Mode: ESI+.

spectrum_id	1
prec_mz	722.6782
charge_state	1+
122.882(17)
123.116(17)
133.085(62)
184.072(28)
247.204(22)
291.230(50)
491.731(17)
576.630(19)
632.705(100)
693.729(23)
Best ion formula, uncertain: C49H88NO2+. A better scan would help confirm this. Retention 4462 s.

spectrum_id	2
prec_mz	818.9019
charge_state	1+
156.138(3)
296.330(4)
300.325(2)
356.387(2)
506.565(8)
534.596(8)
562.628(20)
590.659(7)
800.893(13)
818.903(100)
Mass differences fit H2O to 800.893. Low-mass fragments fit 156.138 C9H18NO+. No formula scored well. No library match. Retention 4470 s.

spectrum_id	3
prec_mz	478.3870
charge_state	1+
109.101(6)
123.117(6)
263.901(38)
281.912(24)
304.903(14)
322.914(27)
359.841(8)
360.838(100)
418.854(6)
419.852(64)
Low-mass fragments fit 123.117 C9H15+, 109.101 C8H13+. No formula scored well. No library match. Retention 4478 s.

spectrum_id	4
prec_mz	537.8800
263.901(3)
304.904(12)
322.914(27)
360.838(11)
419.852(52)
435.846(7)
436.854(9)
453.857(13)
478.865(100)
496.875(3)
Reads as inorganic or metal-containing ion. (p = 0.80). Retention 4484 s.

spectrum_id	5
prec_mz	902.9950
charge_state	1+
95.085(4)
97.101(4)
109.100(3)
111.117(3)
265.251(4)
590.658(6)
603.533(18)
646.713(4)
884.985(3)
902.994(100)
Mass differences fit H2O to 884.985. Low-mass fragments fit 111.117 C8H15+, 109.100 C8H13+, 97.101 C7H13+, 95.085 C7H11+. No formula scored well. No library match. Retention 4491 s.

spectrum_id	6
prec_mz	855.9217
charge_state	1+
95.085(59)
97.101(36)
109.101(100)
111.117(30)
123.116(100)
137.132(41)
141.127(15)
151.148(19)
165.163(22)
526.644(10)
Low-mass fragments fit 165.163 C12H21+, 151.148 C11H19+, 137.132 C10H17+, 123.116 C9H15+, 111.117 C8H15+, 109.101 C8H13+, 97.101 C7H13+, 95.085 C7H11+. No formula scored well. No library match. Retention 4503 s.

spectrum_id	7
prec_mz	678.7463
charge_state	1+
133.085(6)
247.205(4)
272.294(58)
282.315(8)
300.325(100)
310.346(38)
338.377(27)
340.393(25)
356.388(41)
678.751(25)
Formula candidates: C46H96NO+ (85% of fragment height). Under C46H96NO+: main product ions: 356.388 C23H50NO+, 340.393 C23H50N+, 338.377 C23H48N+, 310.346 C21H44N+, 300.325 C19H42NO+, 282.315 C19H40N+, 272.294 C17H38NO+. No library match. Retention 4512 s.

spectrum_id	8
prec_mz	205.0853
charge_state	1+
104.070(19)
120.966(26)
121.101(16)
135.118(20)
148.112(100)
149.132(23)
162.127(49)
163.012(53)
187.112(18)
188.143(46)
Low-mass fragments fit 121.101 C9H13+. No formula scored well. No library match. Retention 4514 s.

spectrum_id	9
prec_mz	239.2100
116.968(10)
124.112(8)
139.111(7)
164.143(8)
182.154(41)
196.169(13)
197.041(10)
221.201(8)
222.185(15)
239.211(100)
Likely formula C14H26N2O ([M+H]+, ion C14H27N2O+). (p = 0.71). Retention 4519 s.
Peaks:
239.211 = C14H27N2O+ precursor
222.185 = C14H24NO+ (loss of NH3)
221.201 = C14H25N2+ (loss of H2O)
196.169 = C12H22NO+ (loss of C2H5N)
182.154 = C11H20NO+ (loss of C3H7N)
164.143 = C11H18N+ (loss of C3H9NO)
139.111 = C9H15O+
124.112 = C8H14N+

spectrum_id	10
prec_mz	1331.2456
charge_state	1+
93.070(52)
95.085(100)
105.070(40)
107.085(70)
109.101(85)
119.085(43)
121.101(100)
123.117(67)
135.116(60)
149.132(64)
Low-mass fragments fit 149.132 C11H17+, 135.116 C10H15+, 123.117 C9H15+, 121.101 C9H13+, 119.085 C9H11+, 109.101 C8H13+, 107.085 C8H11+, 105.070 C8H9+, 95.085 C7H11+, 93.070 C7H9+. No formula scored well. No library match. Retention 4539 s.

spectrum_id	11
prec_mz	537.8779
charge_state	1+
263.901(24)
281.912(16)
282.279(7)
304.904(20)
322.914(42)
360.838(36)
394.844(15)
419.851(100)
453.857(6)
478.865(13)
Reads as inorganic or metal-containing ion. (p = 0.80). Retention 4550 s.

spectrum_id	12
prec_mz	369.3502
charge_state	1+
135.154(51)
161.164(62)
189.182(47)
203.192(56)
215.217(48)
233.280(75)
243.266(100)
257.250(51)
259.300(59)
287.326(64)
Ion formula C27H45+; adduct and structure open. A better scan would help confirm this. Much of the strong signal is not assigned to this ion. Retention 4563 s.

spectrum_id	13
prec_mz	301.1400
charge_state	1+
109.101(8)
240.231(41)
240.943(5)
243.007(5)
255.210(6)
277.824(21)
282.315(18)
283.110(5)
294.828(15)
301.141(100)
Low-mass fragments fit 109.101 C8H13+. No formula scored well. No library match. Retention 4566 s.

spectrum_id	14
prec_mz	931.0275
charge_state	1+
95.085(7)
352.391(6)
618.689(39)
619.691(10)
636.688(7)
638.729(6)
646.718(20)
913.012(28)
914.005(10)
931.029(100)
Mass differences fit NH3 to 914.005. Low-mass fragments fit 95.085 C7H11+. No formula scored well. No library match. Retention 4574 s.

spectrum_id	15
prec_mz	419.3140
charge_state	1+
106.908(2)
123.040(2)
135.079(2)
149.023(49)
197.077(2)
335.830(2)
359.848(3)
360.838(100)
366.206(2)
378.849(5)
Likely formula C26H42O4 ([M+H]+, ion C26H43O4+). Much of the strong signal is not assigned to this ion. Retention 4606 s.

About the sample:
Source: Homo sapiens
Instrument: LTQ Orbitrap Velos
Extract: MPLEx chloroform/methanol, organic phase
Material: primary human airway epithelial cells
Method: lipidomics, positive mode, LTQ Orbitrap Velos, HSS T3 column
Treatment: icMERS-CoV infection
Time: 0 h
Project: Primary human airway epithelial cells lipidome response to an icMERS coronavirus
